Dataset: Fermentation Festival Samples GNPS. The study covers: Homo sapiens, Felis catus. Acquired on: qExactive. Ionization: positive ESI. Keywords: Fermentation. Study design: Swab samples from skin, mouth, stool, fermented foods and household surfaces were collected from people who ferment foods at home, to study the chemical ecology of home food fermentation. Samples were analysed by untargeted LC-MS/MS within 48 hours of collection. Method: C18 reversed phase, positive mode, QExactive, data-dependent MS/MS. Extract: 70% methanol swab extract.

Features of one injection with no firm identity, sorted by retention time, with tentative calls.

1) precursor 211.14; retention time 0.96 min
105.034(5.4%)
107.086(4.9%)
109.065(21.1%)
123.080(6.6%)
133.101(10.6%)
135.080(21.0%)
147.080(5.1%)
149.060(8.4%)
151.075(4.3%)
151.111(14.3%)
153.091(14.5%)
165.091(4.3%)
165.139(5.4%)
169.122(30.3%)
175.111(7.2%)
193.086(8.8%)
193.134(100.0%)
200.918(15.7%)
Unknown.

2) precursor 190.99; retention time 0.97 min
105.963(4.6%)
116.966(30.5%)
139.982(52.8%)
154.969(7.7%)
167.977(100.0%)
Likely inorganic or metal-containing ion. Estimated probability 0.80.

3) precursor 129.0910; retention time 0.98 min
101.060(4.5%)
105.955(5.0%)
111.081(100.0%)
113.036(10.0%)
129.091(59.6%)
By mass alone: 111.081 C7H11O+.

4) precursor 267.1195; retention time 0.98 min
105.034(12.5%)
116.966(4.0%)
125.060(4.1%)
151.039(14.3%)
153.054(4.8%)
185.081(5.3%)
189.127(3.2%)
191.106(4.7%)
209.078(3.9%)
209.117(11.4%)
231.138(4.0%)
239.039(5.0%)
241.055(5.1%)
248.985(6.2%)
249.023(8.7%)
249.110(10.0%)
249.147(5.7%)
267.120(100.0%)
By mass alone: 125.060 C7H9O2+.

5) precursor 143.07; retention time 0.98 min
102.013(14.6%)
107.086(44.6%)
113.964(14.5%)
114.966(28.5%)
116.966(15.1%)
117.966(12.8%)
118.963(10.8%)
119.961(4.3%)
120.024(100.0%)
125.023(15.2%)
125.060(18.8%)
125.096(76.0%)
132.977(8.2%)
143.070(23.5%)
By mass alone: 125.060 C7H9O2+.

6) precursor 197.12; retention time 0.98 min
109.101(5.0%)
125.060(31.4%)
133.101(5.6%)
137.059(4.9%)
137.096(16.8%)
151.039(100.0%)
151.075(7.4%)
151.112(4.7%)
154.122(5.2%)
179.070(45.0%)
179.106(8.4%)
Unknown.

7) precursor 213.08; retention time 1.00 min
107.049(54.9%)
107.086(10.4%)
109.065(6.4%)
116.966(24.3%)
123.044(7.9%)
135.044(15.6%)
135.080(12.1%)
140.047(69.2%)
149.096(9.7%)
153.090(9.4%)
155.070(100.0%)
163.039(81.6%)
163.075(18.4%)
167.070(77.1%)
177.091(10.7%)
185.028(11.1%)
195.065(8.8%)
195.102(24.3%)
By mass alone: 149.096 C10H13O+, 135.080 C9H11O+, 109.065 C7H9O+, 107.086 C8H11+, 107.049 C7H7O+.

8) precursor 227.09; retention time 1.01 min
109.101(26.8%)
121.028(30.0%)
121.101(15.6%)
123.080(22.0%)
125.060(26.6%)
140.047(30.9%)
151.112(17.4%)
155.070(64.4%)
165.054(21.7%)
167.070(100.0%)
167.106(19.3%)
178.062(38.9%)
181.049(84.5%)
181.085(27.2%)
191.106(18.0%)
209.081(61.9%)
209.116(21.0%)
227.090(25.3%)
By mass alone: 155.070 C8H11O3+, 151.112 C10H15O+, 125.060 C7H9O2+, 123.080 C8H11O+, 109.101 C8H13+.

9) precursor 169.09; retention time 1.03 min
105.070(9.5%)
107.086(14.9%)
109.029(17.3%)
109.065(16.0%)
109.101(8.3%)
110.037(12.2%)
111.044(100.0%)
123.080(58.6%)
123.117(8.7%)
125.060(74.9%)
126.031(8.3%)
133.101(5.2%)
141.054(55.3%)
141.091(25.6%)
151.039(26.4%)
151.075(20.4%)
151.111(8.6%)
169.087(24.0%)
By mass alone: 123.117 C9H15+.

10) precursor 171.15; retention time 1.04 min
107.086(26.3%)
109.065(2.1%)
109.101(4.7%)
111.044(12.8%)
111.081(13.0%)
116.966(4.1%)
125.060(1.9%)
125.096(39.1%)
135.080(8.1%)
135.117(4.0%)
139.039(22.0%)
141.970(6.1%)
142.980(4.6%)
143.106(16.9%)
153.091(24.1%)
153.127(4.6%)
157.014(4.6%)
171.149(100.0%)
By mass alone: 125.096 C8H13O+, 111.081 C7H11O+, 109.101 C8H13+.

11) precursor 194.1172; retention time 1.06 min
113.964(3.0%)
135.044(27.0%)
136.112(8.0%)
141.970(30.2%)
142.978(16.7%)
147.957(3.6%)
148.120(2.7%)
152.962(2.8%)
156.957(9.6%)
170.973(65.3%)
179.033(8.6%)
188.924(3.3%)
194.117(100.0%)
By mass alone: 136.112 C9H14N+.

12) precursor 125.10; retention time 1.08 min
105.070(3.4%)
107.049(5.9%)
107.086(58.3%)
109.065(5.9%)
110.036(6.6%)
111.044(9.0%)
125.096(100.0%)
No annotation.

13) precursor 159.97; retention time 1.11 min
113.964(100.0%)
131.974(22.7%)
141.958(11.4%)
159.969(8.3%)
Likely inorganic or metal-containing ion. Estimated probability 0.80.

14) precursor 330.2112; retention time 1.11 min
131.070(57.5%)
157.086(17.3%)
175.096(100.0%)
By mass alone: 157.086 C8H13O3+, 131.070 C6H11O3+.

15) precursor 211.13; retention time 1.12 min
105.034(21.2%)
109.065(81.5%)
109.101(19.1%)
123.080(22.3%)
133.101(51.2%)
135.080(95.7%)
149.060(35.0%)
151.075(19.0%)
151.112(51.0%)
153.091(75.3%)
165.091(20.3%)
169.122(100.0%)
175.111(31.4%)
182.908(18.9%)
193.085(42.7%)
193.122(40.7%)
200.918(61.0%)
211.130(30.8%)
By mass alone: 169.122 C10H17O2+, 165.091 C10H13O2+, 135.080 C9H11O+.

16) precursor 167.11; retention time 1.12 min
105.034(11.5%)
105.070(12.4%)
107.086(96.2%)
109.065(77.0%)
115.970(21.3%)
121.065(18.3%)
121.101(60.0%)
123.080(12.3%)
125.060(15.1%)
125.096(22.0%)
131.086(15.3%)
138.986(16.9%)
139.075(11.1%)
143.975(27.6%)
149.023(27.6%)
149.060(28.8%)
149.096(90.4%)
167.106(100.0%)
Not annotated.

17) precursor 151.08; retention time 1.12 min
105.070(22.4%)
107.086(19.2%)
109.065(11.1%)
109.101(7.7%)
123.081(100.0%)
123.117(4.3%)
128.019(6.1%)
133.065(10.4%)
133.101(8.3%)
Not annotated.

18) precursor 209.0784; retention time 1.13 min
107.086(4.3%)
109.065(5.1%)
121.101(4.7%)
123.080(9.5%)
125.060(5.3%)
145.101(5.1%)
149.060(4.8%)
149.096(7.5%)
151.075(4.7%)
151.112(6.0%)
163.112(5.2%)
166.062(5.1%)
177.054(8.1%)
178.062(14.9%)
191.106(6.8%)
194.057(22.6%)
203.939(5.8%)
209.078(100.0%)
By mass alone: 125.060 C7H9O2+, 123.080 C8H11O+, 109.065 C7H9O+, 107.086 C8H11+.

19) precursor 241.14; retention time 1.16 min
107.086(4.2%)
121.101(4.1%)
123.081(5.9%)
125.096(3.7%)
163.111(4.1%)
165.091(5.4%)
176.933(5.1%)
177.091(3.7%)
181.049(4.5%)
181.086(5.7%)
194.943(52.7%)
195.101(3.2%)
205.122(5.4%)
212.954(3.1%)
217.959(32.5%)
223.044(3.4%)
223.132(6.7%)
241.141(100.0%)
Unknown.

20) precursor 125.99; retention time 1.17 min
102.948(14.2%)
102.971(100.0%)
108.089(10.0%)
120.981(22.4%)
Likely inorganic or metal-containing ion. Estimated probability 0.80.

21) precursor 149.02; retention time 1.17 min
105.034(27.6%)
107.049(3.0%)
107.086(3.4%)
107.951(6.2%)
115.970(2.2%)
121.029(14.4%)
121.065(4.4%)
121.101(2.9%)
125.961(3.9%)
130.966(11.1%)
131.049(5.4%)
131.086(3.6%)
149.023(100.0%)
Not annotated.

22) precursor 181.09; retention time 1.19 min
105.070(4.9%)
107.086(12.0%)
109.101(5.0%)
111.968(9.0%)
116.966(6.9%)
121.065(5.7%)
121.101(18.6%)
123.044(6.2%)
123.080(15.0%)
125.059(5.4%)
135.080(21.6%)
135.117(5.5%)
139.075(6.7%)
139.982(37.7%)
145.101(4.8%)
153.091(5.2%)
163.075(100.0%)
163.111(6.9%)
By mass alone: 135.117 C10H15+.

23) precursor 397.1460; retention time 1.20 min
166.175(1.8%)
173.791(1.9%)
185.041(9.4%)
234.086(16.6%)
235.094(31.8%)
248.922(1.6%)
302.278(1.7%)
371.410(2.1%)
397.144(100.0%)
No annotation.

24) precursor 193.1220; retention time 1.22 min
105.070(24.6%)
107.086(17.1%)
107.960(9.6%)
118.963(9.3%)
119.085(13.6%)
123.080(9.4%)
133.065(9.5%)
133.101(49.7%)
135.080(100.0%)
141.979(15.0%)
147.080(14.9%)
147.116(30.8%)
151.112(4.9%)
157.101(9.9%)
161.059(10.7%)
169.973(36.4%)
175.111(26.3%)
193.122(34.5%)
By mass alone: 147.116 C11H15+, 135.080 C9H11O+, 133.101 C10H13+, 123.080 C8H11O+, 119.085 C9H11+, 107.086 C8H11+, 105.070 C8H9+.

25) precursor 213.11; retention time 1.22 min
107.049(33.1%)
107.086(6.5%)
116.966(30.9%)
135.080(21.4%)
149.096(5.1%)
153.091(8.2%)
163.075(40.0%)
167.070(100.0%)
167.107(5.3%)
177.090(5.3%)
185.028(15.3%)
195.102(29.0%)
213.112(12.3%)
By mass alone: 149.096 C10H13O+.
